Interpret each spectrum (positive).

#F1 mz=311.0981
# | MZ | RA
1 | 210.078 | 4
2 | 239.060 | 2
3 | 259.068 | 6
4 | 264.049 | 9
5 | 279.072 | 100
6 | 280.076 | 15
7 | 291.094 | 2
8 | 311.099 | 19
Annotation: Tentatively COC(=O)c1cccnc1Nc1cccc(C(F)(F)F)c1C (C15H13F3N2O2, [M+H]+). Elutes at 444 s.
Chance of each structure for C15H13F3N2O2 [M+H]+: COC(=O)c1cccnc1Nc1cccc(C(F)(F)F)c1C (0.70); other (0.30)
Annotated peaks: 279.072 C14H10F3N2O+ loss of CH4O; 311.099 precursor

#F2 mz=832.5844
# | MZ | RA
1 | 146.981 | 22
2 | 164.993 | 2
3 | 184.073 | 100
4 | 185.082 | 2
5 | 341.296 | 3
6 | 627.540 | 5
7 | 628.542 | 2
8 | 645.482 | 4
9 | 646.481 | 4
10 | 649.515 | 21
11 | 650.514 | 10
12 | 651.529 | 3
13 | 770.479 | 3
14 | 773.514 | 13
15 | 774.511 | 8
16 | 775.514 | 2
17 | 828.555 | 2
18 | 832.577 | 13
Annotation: Tentative composition C46H84NNaO8P+. Likely class: Glycerophospholipids. Elutes at 463 s.
Annotated peaks: 146.981 C2H5NaO4P+; 773.514 C43H75NaO8P+ loss of C3H9N; 774.511 C42H74NNaO8P+ loss of C4H10; 832.577 precursor

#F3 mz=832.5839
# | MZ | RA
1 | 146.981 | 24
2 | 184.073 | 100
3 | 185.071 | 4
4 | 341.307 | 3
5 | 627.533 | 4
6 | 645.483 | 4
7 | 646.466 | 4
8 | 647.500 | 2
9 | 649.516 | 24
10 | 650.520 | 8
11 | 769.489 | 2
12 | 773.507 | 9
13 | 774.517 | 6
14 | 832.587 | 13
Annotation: Tentative composition C46H84NNaO8P+. Likely class: Glycerophospholipids. Elutes at 463 s.
Annotated peaks: 146.981 C2H5NaO4P+; 773.507 C43H75NaO8P+ loss of C3H9N; 832.587 precursor

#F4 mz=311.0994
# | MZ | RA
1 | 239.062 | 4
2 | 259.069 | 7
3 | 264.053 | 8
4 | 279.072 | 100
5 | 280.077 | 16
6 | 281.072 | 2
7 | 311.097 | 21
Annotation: Tentatively COC(=O)c1cccnc1Nc1cccc(C(F)(F)F)c1C (C15H13F3N2O2, [M+H]+). Elutes at 474 s.
Chance of each structure for C15H13F3N2O2 [M+H]+: COC(=O)c1cccnc1Nc1cccc(C(F)(F)F)c1C (0.70); other (0.30)
Annotated peaks: 239.062 C11H9F2N2O2+ loss of C4H5F; 279.072 C14H10F3N2O+ loss of CH4O; 311.097 precursor

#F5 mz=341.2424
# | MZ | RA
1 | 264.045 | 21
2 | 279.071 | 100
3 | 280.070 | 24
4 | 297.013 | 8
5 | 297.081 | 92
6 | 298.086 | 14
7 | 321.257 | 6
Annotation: The ion is C21H34NaO2+. Another ion of the same compound would help confirm this. Some main peaks are unassigned, so the spectrum may be mixed. Elutes at 477 s.

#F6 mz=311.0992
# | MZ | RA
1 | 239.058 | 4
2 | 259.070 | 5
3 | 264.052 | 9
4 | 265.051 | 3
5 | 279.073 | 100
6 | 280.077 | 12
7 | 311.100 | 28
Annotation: Tentatively COC(=O)c1cccnc1Nc1cccc(C(F)(F)F)c1C (C15H13F3N2O2, [M+H]+). Elutes at 505 s.
Chance of each structure for C15H13F3N2O2 [M+H]+: COC(=O)c1cccnc1Nc1cccc(C(F)(F)F)c1C (0.70); other (0.30)
Annotated peaks: 279.073 C14H10F3N2O+ loss of CH4O; 311.100 precursor

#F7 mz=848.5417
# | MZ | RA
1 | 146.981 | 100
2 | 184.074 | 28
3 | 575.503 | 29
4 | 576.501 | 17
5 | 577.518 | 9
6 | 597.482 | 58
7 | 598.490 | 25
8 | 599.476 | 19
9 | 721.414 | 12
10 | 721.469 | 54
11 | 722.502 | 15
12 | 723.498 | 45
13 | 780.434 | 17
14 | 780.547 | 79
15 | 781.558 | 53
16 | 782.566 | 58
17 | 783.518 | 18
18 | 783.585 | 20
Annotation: Tentative composition C45H80NNaO10P+. Another ion of the same compound would help confirm this. Elutes at 512 s.
Annotated peaks: 146.981 C2H5NaO4P+

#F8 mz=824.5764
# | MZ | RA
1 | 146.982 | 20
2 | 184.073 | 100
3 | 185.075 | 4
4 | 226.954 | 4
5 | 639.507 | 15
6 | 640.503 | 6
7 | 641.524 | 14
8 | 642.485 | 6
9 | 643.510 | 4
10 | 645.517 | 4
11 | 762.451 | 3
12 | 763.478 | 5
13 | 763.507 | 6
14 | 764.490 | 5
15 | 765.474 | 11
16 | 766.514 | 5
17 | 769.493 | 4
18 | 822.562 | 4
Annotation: Probably PC 38:5;O, C46H82NO9P, as [M+H]+. Elutes at 515 s.
Annotated peaks: 184.073 C5H15NO4P+

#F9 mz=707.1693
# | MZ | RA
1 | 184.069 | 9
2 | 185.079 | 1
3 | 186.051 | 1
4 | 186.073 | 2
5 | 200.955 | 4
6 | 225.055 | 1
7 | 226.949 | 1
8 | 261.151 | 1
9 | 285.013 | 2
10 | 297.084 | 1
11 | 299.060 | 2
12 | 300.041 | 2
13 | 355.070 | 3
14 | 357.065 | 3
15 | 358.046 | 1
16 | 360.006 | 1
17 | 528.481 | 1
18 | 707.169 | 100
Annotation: Reads as siloxane background ion. A better scan would help confirm this. Elutes at 516 s.

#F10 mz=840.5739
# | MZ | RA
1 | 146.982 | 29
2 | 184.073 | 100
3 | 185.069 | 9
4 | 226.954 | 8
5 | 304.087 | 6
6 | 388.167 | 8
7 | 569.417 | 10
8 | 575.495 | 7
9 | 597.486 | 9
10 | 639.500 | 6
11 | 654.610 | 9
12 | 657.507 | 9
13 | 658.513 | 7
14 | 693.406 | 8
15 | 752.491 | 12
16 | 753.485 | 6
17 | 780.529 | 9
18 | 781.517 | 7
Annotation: Tentative composition C46H83NO10P+. Elutes at 522 s.
Annotated peaks: 146.982 C4H4O4P+; 184.073 C5H15NO4P+

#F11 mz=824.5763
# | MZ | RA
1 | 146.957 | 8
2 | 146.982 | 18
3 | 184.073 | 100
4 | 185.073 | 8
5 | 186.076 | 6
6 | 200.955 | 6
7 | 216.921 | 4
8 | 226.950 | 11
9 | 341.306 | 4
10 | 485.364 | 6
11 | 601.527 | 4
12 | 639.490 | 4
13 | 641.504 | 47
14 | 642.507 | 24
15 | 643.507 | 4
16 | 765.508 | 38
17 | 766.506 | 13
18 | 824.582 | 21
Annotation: Probably PC 38:5;O, C46H82NO9P, as [M+H]+. Elutes at 530 s.
Annotated peaks: 146.982 C4H4O4P+; 184.073 C5H15NO4P+; 341.306 C21H41O3+; 765.508 C43H74O9P+ loss of C3H9N; 766.506 C42H73NO9P+ loss of C4H10; 824.582 precursor

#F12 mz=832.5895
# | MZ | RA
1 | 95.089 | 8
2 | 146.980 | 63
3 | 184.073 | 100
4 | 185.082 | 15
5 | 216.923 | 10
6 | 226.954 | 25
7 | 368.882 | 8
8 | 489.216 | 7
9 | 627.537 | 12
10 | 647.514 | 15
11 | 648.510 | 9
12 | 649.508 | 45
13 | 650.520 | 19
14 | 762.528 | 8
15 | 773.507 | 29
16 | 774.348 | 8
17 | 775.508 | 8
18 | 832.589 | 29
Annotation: Tentative composition C48H83NO8P+. A better scan would help confirm this. Elutes at 530 s.
Annotated peaks: 185.082 C9H13O4+; 627.537 C41H71O4+; 762.528 C47H73NO5P+ loss of CH10O3; 773.507 C45H74O8P+ loss of C3H9N; 832.589 precursor

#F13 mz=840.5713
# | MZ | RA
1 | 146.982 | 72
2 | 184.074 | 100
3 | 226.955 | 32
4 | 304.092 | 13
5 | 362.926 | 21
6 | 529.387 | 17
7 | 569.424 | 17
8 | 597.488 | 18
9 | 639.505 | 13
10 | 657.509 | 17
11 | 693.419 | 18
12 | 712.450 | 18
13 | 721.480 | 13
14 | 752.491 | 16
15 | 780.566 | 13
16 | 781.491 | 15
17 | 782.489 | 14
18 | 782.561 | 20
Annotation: Tentative composition C46H83NO10P+. Likely class: Glycerophospholipids. Elutes at 530 s.
Annotated peaks: 304.092 C12H19NO6P+; 712.450 C38H67NO9P+ loss of C8H16O; 782.489 C42H73NO10P+ loss of C4H10; 782.561 C44H81NO8P+ loss of C2H2O2

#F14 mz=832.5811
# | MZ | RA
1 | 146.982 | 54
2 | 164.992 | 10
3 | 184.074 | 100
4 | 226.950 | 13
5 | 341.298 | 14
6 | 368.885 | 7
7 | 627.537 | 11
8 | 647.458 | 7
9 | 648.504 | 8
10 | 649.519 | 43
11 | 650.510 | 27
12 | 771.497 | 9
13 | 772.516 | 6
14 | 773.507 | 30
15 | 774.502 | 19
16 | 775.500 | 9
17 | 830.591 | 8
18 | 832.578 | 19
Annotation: Tentative composition C46H84NNaO8P+. Likely class: Glycerophospholipids. Elutes at 534 s.
Annotated peaks: 164.992 C2H7NaO5P+; 772.516 C43H76NNaO7P+ loss of C3H8O; 773.507 C43H75NaO8P+ loss of C3H9N; 774.502 C42H74NNaO8P+ loss of C4H10; 832.578 precursor

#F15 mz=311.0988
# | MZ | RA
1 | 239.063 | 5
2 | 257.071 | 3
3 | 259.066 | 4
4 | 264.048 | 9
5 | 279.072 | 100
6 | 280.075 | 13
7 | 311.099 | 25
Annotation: Tentatively COC(=O)c1cccnc1Nc1cccc(C(F)(F)F)c1C (C15H13F3N2O2, [M+H]+). Elutes at 537 s.
Chance of each structure for C15H13F3N2O2 [M+H]+: COC(=O)c1cccnc1Nc1cccc(C(F)(F)F)c1C (0.70); other (0.30)
Annotated peaks: 239.063 C11H9F2N2O2+ loss of C4H5F; 279.072 C14H10F3N2O+ loss of CH4O; 311.099 precursor

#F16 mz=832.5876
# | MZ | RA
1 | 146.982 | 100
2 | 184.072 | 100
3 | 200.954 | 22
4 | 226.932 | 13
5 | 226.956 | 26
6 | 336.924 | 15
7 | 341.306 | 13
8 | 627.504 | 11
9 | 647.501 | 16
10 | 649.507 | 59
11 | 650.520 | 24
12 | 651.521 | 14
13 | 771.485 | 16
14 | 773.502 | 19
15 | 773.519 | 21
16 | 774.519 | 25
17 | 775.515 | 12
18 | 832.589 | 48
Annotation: Ion C48H83NO8P+, likely [M+H]+ of C48H82NO8P; structure open. Likely class: Glycerophospholipids. A better scan would help confirm this. Elutes at 543 s.
Annotated peaks: 184.072 C5H15NO4P+; 341.306 C21H41O3+; 773.502 C45H74O8P+ loss of C3H9N; 773.519 C45H74O8P+ loss of C3H9N; 832.589 precursor

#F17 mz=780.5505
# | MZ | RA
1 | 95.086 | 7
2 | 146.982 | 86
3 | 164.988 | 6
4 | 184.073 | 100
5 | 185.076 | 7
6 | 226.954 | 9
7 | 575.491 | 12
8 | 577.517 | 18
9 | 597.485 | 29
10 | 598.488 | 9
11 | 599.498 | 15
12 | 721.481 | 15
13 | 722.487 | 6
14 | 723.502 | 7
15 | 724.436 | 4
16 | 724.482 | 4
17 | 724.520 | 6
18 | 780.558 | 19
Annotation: Tentative composition C42H80NNaO8P+. Likely class: Glycerophospholipids. Elutes at 552 s.
Annotated peaks: 95.086 C7H11+; 146.982 C2H5NaO4P+; 721.481 C39H71NaO8P+ loss of C3H9N; 724.482 C38H72NNaO8P+ loss of C4H8; 780.558 precursor

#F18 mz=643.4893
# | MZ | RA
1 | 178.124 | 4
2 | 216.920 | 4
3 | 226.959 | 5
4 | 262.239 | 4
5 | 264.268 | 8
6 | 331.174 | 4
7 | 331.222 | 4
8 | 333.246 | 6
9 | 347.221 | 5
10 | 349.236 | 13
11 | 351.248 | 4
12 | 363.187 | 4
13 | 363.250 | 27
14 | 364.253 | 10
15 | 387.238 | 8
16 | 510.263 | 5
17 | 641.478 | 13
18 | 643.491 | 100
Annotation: Formula candidates: C35H67N2O8+ 0.08. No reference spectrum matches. Elutes at 556 s.

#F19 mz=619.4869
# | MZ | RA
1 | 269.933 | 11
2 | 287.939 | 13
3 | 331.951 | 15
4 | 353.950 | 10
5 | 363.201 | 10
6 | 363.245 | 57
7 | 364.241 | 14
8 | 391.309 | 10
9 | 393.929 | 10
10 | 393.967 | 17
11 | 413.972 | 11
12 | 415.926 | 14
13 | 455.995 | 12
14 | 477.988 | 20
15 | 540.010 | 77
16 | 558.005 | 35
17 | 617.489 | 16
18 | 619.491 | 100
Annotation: Tentative composition C38H67O6+. A better scan would help confirm this. Some main peaks are unassigned, so the spectrum may be mixed. Elutes at 557 s.

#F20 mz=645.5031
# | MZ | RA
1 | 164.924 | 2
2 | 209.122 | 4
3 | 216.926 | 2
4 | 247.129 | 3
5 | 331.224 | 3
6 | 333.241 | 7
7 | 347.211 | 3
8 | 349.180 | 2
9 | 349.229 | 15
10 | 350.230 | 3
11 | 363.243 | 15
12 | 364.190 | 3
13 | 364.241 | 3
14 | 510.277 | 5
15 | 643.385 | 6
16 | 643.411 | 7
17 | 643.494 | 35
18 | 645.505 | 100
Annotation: Tentative composition C38H70NaO6+. A better scan would help confirm this. Elutes at 558 s.

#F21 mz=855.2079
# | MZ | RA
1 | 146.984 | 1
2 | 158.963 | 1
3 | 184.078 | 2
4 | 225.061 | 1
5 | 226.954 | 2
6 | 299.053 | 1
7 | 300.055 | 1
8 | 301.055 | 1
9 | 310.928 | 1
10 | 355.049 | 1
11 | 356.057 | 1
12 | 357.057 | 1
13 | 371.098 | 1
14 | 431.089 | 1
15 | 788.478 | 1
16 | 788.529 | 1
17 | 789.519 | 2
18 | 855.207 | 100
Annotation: Tentative composition C42H40NaO18+. A better scan would help confirm this. Elutes at 560 s.

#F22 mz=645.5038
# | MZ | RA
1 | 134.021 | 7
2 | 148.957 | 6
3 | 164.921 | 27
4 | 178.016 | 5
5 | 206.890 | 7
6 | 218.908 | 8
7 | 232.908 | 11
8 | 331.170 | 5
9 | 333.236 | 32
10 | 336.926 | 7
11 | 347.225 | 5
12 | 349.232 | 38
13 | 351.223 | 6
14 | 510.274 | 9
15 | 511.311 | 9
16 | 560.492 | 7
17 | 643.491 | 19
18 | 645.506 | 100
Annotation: Tentative composition C38H70NaO6+. A better scan would help confirm this. Elutes at 564 s.

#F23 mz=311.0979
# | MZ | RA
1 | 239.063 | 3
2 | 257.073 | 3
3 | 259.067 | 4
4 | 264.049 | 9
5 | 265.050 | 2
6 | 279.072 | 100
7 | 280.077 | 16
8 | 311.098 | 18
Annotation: Tentatively COC(=O)c1cccnc1Nc1cccc(C(F)(F)F)c1C (C15H13F3N2O2, [M+H]+). Elutes at 567 s.
Chance of each structure for C15H13F3N2O2 [M+H]+: COC(=O)c1cccnc1Nc1cccc(C(F)(F)F)c1C (0.70); other (0.30)
Annotated peaks: 279.072 C14H10F3N2O+ loss of CH4O; 311.098 precursor

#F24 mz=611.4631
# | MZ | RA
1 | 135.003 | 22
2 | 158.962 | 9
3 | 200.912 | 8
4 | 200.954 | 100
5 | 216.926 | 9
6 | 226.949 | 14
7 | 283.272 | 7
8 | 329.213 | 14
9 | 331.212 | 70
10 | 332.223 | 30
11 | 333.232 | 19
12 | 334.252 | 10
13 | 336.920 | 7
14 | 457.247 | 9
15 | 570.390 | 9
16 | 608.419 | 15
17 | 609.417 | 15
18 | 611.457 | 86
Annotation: Tentative composition C37H64NaO5+. A better scan would help confirm this. Some main peaks are unassigned, so the spectrum may be mixed. Elutes at 567 s.

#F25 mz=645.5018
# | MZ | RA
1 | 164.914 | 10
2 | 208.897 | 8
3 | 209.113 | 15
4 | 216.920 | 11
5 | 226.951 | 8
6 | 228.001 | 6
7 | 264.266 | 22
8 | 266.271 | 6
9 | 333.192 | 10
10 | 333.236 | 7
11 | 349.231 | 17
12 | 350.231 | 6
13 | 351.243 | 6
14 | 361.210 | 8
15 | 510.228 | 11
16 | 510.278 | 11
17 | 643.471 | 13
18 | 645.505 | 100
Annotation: Tentative composition C38H70NaO6+. A better scan would help confirm this. Elutes at 568 s.

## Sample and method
Source given for the study: animalia
Mass spectrometer: maXis
Preparation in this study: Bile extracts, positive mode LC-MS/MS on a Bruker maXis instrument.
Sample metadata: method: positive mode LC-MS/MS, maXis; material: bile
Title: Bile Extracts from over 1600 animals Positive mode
